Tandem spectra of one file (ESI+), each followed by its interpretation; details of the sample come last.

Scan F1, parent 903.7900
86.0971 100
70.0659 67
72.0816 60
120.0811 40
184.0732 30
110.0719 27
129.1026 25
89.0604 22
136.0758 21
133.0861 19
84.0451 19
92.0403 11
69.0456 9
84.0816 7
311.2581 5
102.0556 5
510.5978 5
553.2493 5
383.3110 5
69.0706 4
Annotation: Low-mass fragments fit 133.0861 C6H13O3+, 102.0556 C4H8NO2+, 89.0604 C4H9O2+, 86.0971 C5H12N+, 84.0816 C5H10N+, 84.0451 C4H6NO+, 72.0816 C4H10N+, 70.0659 C4H8N+, 69.0456 C3H5N2+. Often a marker: 133.0861 (polyethylene glycol unit), 89.0604 (polyethylene glycol unit), 84.0451 (glutamate or glutamine fragment); isomers are possible. RT = 11.2 min

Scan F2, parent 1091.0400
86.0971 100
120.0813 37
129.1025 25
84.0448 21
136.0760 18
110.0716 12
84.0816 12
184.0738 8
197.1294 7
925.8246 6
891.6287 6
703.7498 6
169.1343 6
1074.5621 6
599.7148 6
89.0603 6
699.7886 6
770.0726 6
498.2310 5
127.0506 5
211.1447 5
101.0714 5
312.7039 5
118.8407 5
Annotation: Low-mass fragments fit 169.1343 C9H17N2O+, 136.0760 C8H10NO+, 127.0506 C5H7N2O2+, 110.0716 C5H8N3+, 101.0714 C4H9N2O+, 89.0603 C4H9O2+, 86.0971 C5H12N+, 84.0816 C5H10N+, 84.0448 C4H6NO+. Often a marker: 136.0760 (tyrosine immonium), 84.0448 (glutamate or glutamine fragment); isomers are possible. RT = 11.1 min

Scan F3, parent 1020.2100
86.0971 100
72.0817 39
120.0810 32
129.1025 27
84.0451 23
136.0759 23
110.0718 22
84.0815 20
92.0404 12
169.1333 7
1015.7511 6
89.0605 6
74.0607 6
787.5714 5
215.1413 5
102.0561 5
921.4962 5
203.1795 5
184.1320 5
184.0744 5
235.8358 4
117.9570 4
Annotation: Low-mass fragments fit 136.0759 C8H10NO+, 89.0605 C4H9O2+, 86.0971 C5H12N+, 84.0815 C5H10N+, 84.0451 C4H6NO+, 74.0607 C3H8NO+, 72.0817 C4H10N+. Often a marker: 136.0759 (tyrosine immonium), 84.0815 (lysine or pipecolate immonium), 84.0451 (glutamate or glutamine fragment); isomers are possible. RT = 11.1 min

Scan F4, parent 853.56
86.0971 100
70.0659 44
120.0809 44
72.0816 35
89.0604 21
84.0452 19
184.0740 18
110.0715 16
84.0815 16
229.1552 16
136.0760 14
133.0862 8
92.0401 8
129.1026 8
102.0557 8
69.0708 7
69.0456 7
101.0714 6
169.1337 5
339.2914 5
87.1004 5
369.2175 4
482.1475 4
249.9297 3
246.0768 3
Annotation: Low-mass fragments fit 136.0760 C8H10NO+, 133.0862 C6H13O3+, 110.0715 C5H8N3+, 102.0557 C4H8NO2+, 101.0714 C4H9N2O+, 89.0604 C4H9O2+, 86.0971 C5H12N+, 84.0815 C5H10N+, 84.0452 C4H6NO+, 72.0816 C4H10N+, 70.0659 C4H8N+, 69.0456 C3H5N2+. Often a marker: 110.0715 (histidine immonium), 89.0604 (polyethylene glycol unit), 84.0815 (lysine or pipecolate immonium); isomers are possible. RT = 11.2 min

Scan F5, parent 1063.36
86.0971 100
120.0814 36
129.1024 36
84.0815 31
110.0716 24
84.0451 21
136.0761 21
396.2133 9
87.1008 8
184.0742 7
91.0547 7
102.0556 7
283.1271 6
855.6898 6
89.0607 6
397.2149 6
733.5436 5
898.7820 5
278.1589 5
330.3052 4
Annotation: Low-mass fragments fit 136.0761 C8H10NO+, 110.0716 C5H8N3+, 102.0556 C4H8NO2+, 91.0547 C7H7+, 89.0607 C4H9O2+, 86.0971 C5H12N+, 84.0815 C5H10N+, 84.0451 C4H6NO+. Often a marker: 136.0761 (tyrosine immonium), 110.0716 (histidine immonium), 84.0815 (lysine or pipecolate immonium); isomers are possible. RT = 11.2 min

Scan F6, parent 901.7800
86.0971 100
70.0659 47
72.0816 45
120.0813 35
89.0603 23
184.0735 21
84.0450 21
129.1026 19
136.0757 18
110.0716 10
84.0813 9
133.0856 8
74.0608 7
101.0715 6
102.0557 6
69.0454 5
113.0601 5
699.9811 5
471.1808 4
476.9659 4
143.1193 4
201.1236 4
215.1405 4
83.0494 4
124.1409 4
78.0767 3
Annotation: Low-mass fragments fit 113.0601 C6H9O2+, 110.0716 C5H8N3+, 102.0557 C4H8NO2+, 101.0715 C4H9N2O+, 89.0603 C4H9O2+, 86.0971 C5H12N+, 84.0813 C5H10N+, 84.0450 C4H6NO+, 74.0608 C3H8NO+, 72.0816 C4H10N+, 70.0659 C4H8N+, 69.0454 C3H5N2+. Often a marker: 89.0603 (polyethylene glycol unit), 84.0450 (glutamate or glutamine fragment), 70.0659 (proline immonium); isomers are possible. RT = 11.1 min

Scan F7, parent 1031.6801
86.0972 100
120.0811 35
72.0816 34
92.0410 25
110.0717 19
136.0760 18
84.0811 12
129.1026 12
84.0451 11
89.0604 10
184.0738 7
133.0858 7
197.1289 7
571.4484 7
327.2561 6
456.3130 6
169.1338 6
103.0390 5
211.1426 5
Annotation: Low-mass fragments fit 136.0760 C8H10NO+, 110.0717 C5H8N3+, 89.0604 C4H9O2+, 86.0972 C5H12N+, 84.0811 C5H10N+, 84.0451 C4H6NO+, 72.0816 C4H10N+. Often a marker: 136.0760 (tyrosine immonium), 110.0717 (histidine immonium); isomers are possible. RT = 11.2 min

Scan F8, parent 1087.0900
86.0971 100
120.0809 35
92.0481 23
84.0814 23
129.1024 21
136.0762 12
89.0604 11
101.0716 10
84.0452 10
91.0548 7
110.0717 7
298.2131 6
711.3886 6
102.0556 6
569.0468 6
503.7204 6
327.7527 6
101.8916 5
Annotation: Low-mass fragments fit 136.0762 C8H10NO+, 110.0717 C5H8N3+, 102.0556 C4H8NO2+, 101.0716 C4H9N2O+, 91.0548 C7H7+, 89.0604 C4H9O2+, 86.0971 C5H12N+, 84.0814 C5H10N+, 84.0452 C4H6NO+. Often a marker: 86.0971 (leucine or isoleucine immonium), 84.0814 (lysine or pipecolate immonium); isomers are possible. RT = 11.2 min

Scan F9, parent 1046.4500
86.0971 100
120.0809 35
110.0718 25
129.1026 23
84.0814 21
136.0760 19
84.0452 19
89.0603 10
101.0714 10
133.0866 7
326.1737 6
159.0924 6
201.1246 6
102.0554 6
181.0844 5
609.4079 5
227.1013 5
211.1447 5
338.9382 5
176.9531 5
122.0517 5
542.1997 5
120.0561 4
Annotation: Low-mass fragments fit 159.0924 C10H11N2+, 136.0760 C8H10NO+, 133.0866 C6H13O3+, 102.0554 C4H8NO2+, 101.0714 C4H9N2O+, 89.0603 C4H9O2+, 86.0971 C5H12N+, 84.0814 C5H10N+, 84.0452 C4H6NO+. Often a marker: 136.0760 (tyrosine immonium), 86.0971 (leucine or isoleucine immonium), 84.0814 (lysine or pipecolate immonium); isomers are possible. RT = 11.2 min

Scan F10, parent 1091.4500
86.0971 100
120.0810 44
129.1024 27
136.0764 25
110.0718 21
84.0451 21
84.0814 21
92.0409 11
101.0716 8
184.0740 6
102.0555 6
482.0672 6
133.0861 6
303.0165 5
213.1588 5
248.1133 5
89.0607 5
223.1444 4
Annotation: Low-mass fragments fit 136.0764 C8H10NO+, 102.0555 C4H8NO2+, 101.0716 C4H9N2O+, 86.0971 C5H12N+, 84.0814 C5H10N+, 84.0451 C4H6NO+. Often a marker: 136.0764 (tyrosine immonium), 84.0814 (lysine or pipecolate immonium), 84.0451 (glutamate or glutamine fragment); isomers are possible. RT = 11.1 min

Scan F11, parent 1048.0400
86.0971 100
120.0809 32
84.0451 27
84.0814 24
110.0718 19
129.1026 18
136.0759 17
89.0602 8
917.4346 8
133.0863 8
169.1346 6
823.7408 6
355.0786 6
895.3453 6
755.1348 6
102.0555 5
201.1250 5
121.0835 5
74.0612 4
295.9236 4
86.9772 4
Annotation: Low-mass fragments fit 169.1346 C9H17N2O+, 136.0759 C8H10NO+, 133.0863 C6H13O3+, 110.0718 C5H8N3+, 89.0602 C4H9O2+, 86.0971 C5H12N+, 84.0814 C5H10N+, 84.0451 C4H6NO+. Often a marker: 136.0759 (tyrosine immonium), 110.0718 (histidine immonium), 86.0971 (leucine or isoleucine immonium); isomers are possible. RT = 11.1 min

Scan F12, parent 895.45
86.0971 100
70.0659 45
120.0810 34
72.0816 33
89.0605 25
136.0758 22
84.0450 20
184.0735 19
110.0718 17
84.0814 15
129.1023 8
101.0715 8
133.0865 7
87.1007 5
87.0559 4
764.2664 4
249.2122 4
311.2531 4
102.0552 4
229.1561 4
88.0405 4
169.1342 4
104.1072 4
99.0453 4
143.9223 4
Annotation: Low-mass fragments fit 133.0865 C6H13O3+, 101.0715 C4H9N2O+, 89.0605 C4H9O2+, 86.0971 C5H12N+, 84.0814 C5H10N+, 84.0450 C4H6NO+, 72.0816 C4H10N+, 70.0659 C4H8N+. Often a marker: 89.0605 (polyethylene glycol unit), 84.0814 (lysine or pipecolate immonium), 84.0450 (glutamate or glutamine fragment); isomers are possible. RT = 11.2 min

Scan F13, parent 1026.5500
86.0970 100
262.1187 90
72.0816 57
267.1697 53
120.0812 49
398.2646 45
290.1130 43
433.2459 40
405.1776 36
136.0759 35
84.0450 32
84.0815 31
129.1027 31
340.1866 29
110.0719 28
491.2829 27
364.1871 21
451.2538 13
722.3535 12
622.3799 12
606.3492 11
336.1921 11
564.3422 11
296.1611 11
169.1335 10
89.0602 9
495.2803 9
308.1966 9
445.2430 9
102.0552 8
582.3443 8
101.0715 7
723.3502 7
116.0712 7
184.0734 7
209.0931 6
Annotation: Low-mass fragments fit 136.0759 C8H10NO+, 116.0712 C5H10NO2+, 102.0552 C4H8NO2+, 101.0715 C4H9N2O+, 89.0602 C4H9O2+, 86.0970 C5H12N+, 84.0815 C5H10N+, 84.0450 C4H6NO+, 72.0816 C4H10N+. Often a marker: 136.0759 (tyrosine immonium), 84.0815 (lysine or pipecolate immonium), 84.0450 (glutamate or glutamine fragment); isomers are possible. RT = 11.1 min

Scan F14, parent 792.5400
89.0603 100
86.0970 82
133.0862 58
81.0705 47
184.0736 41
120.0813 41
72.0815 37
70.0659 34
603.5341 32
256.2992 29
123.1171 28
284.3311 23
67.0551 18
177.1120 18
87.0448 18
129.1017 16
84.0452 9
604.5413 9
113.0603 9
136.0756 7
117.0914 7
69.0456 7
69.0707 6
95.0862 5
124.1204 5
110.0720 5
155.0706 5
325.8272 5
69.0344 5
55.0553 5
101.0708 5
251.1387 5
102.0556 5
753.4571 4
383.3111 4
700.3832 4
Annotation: Low-mass fragments fit 155.0706 C8H11O3+, 133.0862 C6H13O3+, 123.1171 C9H15+, 117.0914 C6H13O2+, 113.0603 C6H9O2+, 95.0862 C7H11+, 89.0603 C4H9O2+, 87.0448 C4H7O2+, 86.0970 C5H12N+, 84.0452 C4H6NO+, 81.0705 C6H9+, 72.0815 C4H10N+, 70.0659 C4H8N+, 69.0707 C5H9+, 69.0456 C3H5N2+, 67.0551 C5H7+. Often a marker: 133.0862 (polyethylene glycol unit), 89.0603 (polyethylene glycol unit), 70.0659 (proline immonium); isomers are possible. RT = 11.2 min

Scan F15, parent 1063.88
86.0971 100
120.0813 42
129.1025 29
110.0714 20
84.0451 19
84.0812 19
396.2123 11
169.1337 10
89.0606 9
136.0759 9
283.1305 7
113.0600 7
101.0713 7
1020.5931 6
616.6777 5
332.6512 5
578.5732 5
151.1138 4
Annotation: Low-mass fragments fit 136.0759 C8H10NO+, 113.0600 C6H9O2+, 110.0714 C5H8N3+, 101.0713 C4H9N2O+, 89.0606 C4H9O2+, 86.0971 C5H12N+, 84.0812 C5H10N+, 84.0451 C4H6NO+. Often a marker: 110.0714 (histidine immonium), 86.0971 (leucine or isoleucine immonium), 84.0812 (lysine or pipecolate immonium); isomers are possible. RT = 11.1 min

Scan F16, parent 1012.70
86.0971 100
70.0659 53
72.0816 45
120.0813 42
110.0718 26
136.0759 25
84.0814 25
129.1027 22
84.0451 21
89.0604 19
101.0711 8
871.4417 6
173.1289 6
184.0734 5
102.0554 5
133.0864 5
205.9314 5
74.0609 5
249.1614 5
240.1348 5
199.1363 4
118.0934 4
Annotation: Low-mass fragments fit 173.1289 C8H17N2O2+, 136.0759 C8H10NO+, 133.0864 C6H13O3+, 102.0554 C4H8NO2+, 101.0711 C4H9N2O+, 89.0604 C4H9O2+, 86.0971 C5H12N+, 84.0814 C5H10N+, 84.0451 C4H6NO+, 74.0609 C3H8NO+, 72.0816 C4H10N+, 70.0659 C4H8N+. Often a marker: 136.0759 (tyrosine immonium), 89.0604 (polyethylene glycol unit), 84.0814 (lysine or pipecolate immonium); isomers are possible. RT = 11.1 min

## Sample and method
Sample origin: Nostoc punctiforme
MS platform: Q Exactive
Preparation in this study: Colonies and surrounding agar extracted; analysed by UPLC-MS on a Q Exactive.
Sample metadata: strain: ATCC 29133 (PCC 73102); genotype: pks2 knockout
Title: Nostoc punctiforme ATCC 29133
